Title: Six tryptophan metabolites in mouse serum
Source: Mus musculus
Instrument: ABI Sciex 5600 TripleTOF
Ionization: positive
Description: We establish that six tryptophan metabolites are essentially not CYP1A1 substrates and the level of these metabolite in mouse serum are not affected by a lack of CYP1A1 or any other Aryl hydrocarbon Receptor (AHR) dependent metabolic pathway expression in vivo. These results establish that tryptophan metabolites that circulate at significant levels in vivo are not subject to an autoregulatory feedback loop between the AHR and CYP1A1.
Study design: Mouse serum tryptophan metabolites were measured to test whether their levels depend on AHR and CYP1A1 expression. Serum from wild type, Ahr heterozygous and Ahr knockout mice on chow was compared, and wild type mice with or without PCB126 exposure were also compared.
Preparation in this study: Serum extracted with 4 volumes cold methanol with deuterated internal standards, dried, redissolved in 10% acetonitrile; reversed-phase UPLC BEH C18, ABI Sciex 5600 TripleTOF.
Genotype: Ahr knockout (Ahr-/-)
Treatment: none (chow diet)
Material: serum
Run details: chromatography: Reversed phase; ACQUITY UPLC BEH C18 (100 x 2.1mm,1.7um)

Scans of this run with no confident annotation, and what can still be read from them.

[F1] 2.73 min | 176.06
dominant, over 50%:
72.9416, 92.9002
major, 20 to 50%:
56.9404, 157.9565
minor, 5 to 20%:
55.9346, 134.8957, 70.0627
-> Likely inorganic or metal-containing ion. A better scan would help confirm this.

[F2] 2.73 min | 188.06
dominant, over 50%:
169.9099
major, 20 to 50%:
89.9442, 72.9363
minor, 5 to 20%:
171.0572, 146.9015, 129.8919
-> Likely inorganic or metal-containing ion. A better scan would help confirm this.

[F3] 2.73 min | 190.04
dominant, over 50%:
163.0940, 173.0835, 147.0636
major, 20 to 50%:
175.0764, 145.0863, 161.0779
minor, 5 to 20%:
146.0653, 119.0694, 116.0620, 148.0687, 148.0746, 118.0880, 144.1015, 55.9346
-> Likely inorganic or metal-containing ion. A better scan would help confirm this.

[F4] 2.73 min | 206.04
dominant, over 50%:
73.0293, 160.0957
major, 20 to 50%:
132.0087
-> Likely inorganic or metal-containing ion. A better scan would help confirm this.

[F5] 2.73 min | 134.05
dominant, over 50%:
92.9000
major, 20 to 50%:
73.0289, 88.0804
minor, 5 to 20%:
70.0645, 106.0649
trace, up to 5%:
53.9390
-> Likely inorganic or metal-containing ion. A better scan would help confirm this.

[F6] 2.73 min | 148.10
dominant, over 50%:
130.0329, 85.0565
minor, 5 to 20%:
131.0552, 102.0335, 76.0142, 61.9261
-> Likely inorganic or metal-containing ion. A better scan would help confirm this.

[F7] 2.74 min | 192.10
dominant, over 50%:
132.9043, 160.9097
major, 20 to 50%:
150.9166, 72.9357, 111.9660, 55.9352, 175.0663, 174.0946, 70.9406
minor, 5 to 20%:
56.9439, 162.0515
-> Likely inorganic or metal-containing ion. A better scan would help confirm this.

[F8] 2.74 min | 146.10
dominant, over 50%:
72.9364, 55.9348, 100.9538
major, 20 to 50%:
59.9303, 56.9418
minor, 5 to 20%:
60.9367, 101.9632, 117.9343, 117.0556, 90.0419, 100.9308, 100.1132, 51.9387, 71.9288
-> Likely inorganic or metal-containing ion.
